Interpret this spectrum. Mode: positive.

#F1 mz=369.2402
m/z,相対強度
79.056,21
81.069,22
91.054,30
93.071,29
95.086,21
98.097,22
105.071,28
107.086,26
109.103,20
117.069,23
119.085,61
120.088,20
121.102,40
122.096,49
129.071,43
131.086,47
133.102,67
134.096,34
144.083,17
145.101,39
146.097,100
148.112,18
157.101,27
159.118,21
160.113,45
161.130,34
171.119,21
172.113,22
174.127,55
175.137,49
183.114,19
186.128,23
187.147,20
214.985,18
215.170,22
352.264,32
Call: Tentative composition C17H38O6P+. May be an in-source fragment. Elutes at 421 s.

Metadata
Species: Kyphosus sandwicensis
Instrument: maXis
Preparation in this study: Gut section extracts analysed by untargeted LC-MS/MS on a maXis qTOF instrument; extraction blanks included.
Study design: Untargeted metabolomics of gut sections from Kyphosus fish fed monodiets of seaweeds (Sargassum, Gracilaria or a mixture) in captivity, compared with wild-caught fish. The design compares diets and gut sections.
Setting: farmed
Treatment: mixed Sargassum and Gracilaria diet
Material: gut (foregut or midgut)
Study: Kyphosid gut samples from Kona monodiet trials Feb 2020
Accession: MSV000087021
